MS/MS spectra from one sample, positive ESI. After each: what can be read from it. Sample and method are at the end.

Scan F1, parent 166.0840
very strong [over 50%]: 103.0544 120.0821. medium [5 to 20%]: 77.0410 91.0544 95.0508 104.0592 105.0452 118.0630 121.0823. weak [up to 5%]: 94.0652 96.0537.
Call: Fragment formulas: 120.0821 C8H10N+, 103.0544 C8H7+. Ion C9H12NO2+, likely [M+H]+ of C9H11NO2; structure open. (p = 0.87). Retention 0.7 min.
Ranked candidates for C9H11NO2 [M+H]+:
  29% Phenylalanine, NC(Cc1ccccc1)C(=O)O
  71% something else

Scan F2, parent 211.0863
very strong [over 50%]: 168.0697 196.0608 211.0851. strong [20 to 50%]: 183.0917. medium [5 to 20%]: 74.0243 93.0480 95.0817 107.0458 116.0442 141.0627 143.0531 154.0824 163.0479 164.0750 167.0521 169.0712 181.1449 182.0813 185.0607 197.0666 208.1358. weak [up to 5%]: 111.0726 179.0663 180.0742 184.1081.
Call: Losses from the precursor: CO to 183.0917. [M+H]+ of C13H10N2O; best candidate, uncertain: Pyocyanin, C[n+]1c2ccccc2nc2c([O-])cccc21. A better scan would help confirm this. (p = 0.50). Retention 1.8 min.
Ranked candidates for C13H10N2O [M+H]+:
  50% Pyocyanin, C[n+]1c2ccccc2nc2c([O-])cccc21
  50% something else

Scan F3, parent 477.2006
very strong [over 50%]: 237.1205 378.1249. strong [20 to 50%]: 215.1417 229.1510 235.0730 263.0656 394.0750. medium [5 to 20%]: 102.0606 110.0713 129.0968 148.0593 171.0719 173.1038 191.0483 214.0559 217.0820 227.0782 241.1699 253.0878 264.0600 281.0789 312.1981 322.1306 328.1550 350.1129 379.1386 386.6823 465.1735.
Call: Ion formula probably C20H30N4NaO8+. Another ion of the same compound would help confirm this. (p = 0.52). Retention 2.1 min.

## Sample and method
Organism: Pseudomonas aeruginosa
Mass spectrometer: microTOF LC
Genotype: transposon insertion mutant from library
Strain: PA14
Extract: ethyl acetate/methanol
Title: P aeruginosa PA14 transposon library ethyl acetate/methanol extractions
